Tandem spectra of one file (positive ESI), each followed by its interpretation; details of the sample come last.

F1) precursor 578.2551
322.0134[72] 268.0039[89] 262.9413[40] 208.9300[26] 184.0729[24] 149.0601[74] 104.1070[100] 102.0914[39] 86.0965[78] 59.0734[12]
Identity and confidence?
Fragments with one fitting formula: 104.1070 C5H14NO+, 102.0914 C5H12NO+, 86.0965 C5H12N+. RT = 374 s

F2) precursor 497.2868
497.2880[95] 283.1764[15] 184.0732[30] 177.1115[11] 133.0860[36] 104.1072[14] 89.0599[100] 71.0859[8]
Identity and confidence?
Ion C28H42NaO6+, likely [M+Na]+ of C28H42O6; structure open. Another ion of the same compound would help confirm this. RT = 462 s.
Peak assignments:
- 497.2880: C28H42NaO6+ (precursor)
- 184.0732: C9H12O4+•
- 71.0859: C5H11+

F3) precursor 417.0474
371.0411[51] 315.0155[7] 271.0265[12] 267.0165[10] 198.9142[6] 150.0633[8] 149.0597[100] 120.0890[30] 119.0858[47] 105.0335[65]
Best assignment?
Neutral losses: CH2O2 to 371.0411. Fragments with one fitting formula: 119.0858 C9H11+. RT = 348 s

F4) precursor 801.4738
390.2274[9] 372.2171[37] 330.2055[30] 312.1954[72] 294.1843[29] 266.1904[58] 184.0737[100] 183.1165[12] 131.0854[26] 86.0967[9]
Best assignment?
Fragments with one fitting formula: 131.0854 C10H11+, 86.0967 C5H12N+. RT = 450 s

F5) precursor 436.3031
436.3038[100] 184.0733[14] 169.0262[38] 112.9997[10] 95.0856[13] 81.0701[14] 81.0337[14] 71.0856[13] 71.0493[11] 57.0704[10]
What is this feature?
Fragments with one fitting formula: 95.0856 C7H11+, 81.0701 C6H9+, 81.0337 C5H5O+, 71.0856 C5H11+, 71.0493 C4H7O+, 57.0704 C4H9+. RT = 478 s

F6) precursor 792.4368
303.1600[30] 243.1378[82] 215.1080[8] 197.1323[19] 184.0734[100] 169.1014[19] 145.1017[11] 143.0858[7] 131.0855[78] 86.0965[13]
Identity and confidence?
Fragments with one fitting formula: 169.1014 C13H13+, 145.1017 C11H13+, 143.0858 C11H11+, 131.0855 C10H11+, 86.0965 C5H12N+. RT = 431 s

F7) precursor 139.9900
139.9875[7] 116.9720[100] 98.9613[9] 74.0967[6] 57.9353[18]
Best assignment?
Likely inorganic or metal-containing ion. RT = 678 s

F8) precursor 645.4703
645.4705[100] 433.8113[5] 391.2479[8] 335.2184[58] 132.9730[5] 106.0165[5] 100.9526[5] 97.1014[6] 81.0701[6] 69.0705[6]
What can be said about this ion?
Tentative composition C37H66NaO7+. RT = 542 s.
Possible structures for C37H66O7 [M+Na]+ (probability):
- Bullatacin, CCCCCCCCCCC(O)C1CCC(C2CCC(C(O)CCCCCCCCCCC(O)CC3=CC(C)OC3=O)O2)O1: 15%
- something else: 85%
Peak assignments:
- 645.4705: C37H66NaO7+ (precursor)
- 391.2479: C23H35O5+
- 335.2184: C18H32NaO4+
- 97.1014: C7H13+
- 81.0701: C6H9+
- 69.0705: C5H9+

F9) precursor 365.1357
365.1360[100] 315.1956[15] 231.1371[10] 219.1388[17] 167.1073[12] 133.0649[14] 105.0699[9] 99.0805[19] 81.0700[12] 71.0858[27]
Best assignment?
Tentative composition C20H22NaO5+. RT = 382 s.
Peak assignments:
- 365.1360: C20H22NaO5+ (precursor)
- 231.1371: C15H19O2+ loss of C5H3NaO3
- 219.1388: C14H19O2+ loss of C6H3NaO3
- 167.1073: C10H15O2+ loss of C10H7NaO3
- 133.0649: C9H9O+
- 105.0699: C8H9+
- 99.0805: C6H11O+
- 81.0700: C6H9+
- 71.0858: C5H11+

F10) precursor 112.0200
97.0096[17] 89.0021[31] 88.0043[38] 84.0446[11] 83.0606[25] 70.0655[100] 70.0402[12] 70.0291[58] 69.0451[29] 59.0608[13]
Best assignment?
No confident match or formula. RT = 704 s

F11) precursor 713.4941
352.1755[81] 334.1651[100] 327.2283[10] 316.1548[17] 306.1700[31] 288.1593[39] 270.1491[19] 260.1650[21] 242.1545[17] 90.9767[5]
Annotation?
Candidate ion formulas, none certain: C38H69N2O10+ (score 0.21, explains 92%). RT = 498 s

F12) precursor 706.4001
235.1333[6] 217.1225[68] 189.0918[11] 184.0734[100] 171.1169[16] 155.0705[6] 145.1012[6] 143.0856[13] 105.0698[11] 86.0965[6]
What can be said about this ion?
Fragments with one fitting formula: 171.1169 C13H15+, 155.0705 C8H11O3+, 145.1012 C11H13+, 143.0856 C11H11+, 105.0698 C8H9+, 86.0965 C5H12N+. RT = 425 s

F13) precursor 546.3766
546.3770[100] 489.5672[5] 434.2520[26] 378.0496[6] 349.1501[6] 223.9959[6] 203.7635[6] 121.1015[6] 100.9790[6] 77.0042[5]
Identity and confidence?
Fragments with one fitting formula: 121.1015 C9H13+. RT = 494 s

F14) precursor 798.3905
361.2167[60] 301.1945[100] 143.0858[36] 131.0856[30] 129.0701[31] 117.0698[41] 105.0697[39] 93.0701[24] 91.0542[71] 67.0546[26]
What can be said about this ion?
Tentative composition C39H60NO16+. RT = 393 s.
Peak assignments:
- 361.2167: C25H29O2+
- 301.1945: C23H25+
- 143.0858: C11H11+
- 131.0856: C10H11+
- 129.0701: C10H9+
- 117.0698: C9H9+
- 105.0697: C8H9+
- 93.0701: C7H9+
- 91.0542: C7H7+
- 67.0546: C5H7+

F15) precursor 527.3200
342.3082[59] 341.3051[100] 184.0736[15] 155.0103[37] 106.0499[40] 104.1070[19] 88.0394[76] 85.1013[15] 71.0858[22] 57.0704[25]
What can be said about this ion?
Fragments with one fitting formula: 106.0499 C3H8NO3+, 104.1070 C5H14NO+, 88.0394 C3H6NO2+, 85.1013 C6H13+, 71.0858 C5H11+, 57.0704 C4H9+. RT = 415 s

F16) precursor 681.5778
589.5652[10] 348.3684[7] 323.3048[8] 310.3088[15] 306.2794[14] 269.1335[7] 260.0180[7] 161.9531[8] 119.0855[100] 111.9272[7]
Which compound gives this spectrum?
Candidate ion formulas, none certain: C40H77N2O6+ (score 0.47, explains 63%). Fragments with one fitting formula: 119.0855 C9H11+. RT = 585 s

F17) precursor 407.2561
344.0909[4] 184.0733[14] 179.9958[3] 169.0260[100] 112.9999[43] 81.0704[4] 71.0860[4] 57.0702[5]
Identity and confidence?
Ion C20H40O6P+, likely [M+H]+ of C20H39O6P; structure open. RT = 483 s.
Possible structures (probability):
- CCCCCCCCCCCCCCCC(=O)OCC1COP(=O)(OC)O1 as [M+H]+ (in silico): 16%
- CCCCCCCCCCCCCCCC(=O)OCC(O)COP(=O)(O)OC as [M+H-H2O]+: 9%
- something else: 75%
Peak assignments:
- 169.0260: C4H10O5P+
- 112.9999: CH6O4P+
- 71.0860: C5H11+
- 57.0702: C4H9+

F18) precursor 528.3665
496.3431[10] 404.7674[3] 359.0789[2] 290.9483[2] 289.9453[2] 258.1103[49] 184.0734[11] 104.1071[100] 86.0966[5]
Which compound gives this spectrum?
Fragments with one fitting formula: 104.1071 C5H14NO+, 86.0966 C5H12N+. RT = 345 s

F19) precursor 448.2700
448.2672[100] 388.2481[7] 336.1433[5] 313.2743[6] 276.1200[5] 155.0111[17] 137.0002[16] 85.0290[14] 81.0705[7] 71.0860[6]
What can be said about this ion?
Neutral losses: C2H4O2 to 388.2481. Fragments with one fitting formula: 85.0290 C4H5O2+, 81.0705 C6H9+, 71.0860 C5H11+. RT = 389 s

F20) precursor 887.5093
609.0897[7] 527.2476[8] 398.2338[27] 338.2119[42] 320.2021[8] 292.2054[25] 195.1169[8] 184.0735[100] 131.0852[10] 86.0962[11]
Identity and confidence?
Fragments with one fitting formula: 131.0852 C10H11+, 86.0962 C5H12N+. RT = 457 s

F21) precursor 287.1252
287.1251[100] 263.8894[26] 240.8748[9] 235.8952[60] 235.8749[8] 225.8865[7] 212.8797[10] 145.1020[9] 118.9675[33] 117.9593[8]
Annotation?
Tentative composition C15H20NaO4+. Another ion of the same compound would help confirm this. Much of the strong signal is not assigned to this ion. RT = 330 s

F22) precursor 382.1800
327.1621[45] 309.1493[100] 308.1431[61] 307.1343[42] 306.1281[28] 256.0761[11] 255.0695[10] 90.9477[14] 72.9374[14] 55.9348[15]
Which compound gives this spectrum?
Reads as iron adduct ion (FeC16H37NO3Cl+). RT = 431 s

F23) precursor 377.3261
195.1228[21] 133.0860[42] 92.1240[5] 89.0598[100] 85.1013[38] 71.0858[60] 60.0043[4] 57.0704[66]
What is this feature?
Tentatively 2-[2-[2-(2-tridecoxyethoxy)ethoxy]ethoxy]ethanol, CCCCCCCCCCCCCOCCOCCOCCOCCO or a related isomer (C21H44O5, [M+H]+). RT = 427 s.
Possible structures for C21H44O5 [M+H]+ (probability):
- 2-[2-[2-(2-tridecoxyethoxy)ethoxy]ethoxy]ethanol, CCCCCCCCCCCCCOCCOCCOCCOCCO: 58%
- something else: 42%
Peak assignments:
- 195.1228: C8H19O5+ loss of C13H26
- 85.1013: C6H13+
- 71.0858: C5H11+
- 57.0704: C4H9+

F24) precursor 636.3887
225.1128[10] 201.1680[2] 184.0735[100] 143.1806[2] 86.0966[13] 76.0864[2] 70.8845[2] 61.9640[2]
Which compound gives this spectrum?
Tentative composition C31H59NO10P+. Another ion of the same compound would help confirm this. RT = 379 s.
Peak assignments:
- 225.1128: C12H17O4+
- 184.0735: C5H15NO4P+
- 86.0966: C5H12N+

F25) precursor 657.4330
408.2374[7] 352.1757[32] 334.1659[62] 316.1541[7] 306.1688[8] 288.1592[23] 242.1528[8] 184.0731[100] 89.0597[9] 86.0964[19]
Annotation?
Fragments with one fitting formula: 89.0597 C4H9O2+, 86.0964 C5H12N+. RT = 444 s

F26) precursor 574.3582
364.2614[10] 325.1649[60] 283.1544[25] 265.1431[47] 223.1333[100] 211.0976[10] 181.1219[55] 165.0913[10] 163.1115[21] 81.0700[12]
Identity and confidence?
Candidate ion formulas, none certain: C29H52NO10+ (score 0.77, explains 90%). If C29H52NO10+: main product ions: 325.1649 C17H25O6+, 283.1544 C15H23O5+, 265.1431 C15H21O4+, 223.1333 C13H19O3+, 181.1219 C11H17O2+, 165.0913 C10H13O2+, 163.1115 C11H15O+, 81.0700 C6H9+. RT = 419 s

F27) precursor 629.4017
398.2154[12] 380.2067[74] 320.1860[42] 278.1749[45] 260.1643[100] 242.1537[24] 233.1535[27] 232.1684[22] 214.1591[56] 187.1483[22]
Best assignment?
Candidate ion formulas, none certain: C32H57N2O10+ (score 0.09, explains 84%). RT = 441 s

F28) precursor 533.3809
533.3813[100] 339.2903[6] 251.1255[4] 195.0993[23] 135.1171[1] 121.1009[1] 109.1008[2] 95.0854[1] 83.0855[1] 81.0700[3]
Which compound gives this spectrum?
Tentative composition C30H54NaO6+. RT = 534 s.
Peak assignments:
- 533.3813: C30H54NaO6+ (precursor)
- 339.2903: C21H39O3+ loss of C9H15NaO3
- 251.1255: C12H20NaO4+
- 195.0993: C9H16NaO3+
- 121.1009: C9H13+
- 109.1008: C8H13+
- 95.0854: C7H11+
- 83.0855: C6H11+
- 81.0700: C6H9+

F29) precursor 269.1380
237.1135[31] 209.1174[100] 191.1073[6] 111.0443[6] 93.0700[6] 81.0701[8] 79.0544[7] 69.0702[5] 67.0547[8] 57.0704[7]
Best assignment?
Tentative composition C14H21O5+. RT = 363 s.
Peak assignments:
- 209.1174: C12H17O3+ loss of C2H4O2
- 191.1073: C12H15O2+ loss of C2H6O3
- 111.0443: C6H7O2+ loss of C8H14O3
- 93.0700: C7H9+ loss of C7H12O5
- 81.0701: C6H9+ loss of C8H12O5
- 79.0544: C6H7+ loss of C8H14O5
- 69.0702: C5H9+
- 67.0547: C5H7+
- 57.0704: C4H9+

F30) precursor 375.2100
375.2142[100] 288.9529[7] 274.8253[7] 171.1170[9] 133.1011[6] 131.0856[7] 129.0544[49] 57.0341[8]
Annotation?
Fragments with one fitting formula: 171.1170 C13H15+, 133.1011 C10H13+, 131.0856 C10H11+, 57.0341 C3H5O+. RT = 341 s

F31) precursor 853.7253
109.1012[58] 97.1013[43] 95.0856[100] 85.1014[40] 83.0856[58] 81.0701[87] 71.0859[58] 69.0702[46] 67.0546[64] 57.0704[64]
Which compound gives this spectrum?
Ion C53H98NaO6+, likely [M+Na]+ of C53H98O6; structure open. Class: Glycerolipids. RT = 695 s.
Peak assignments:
- 109.1012: C8H13+
- 97.1013: C7H13+
- 95.0856: C7H11+
- 85.1014: C6H13+
- 83.0856: C6H11+
- 81.0701: C6H9+
- 71.0859: C5H11+
- 69.0702: C5H9+
- 67.0546: C5H7+
- 57.0704: C4H9+

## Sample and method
Sample origin: Mus musculus
Instrument: Q Exactive
Preparation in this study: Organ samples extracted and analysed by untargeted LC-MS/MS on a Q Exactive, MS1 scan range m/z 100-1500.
Material: lung
Sex: female
Title: ABX 3D Mouse Plates 22-28
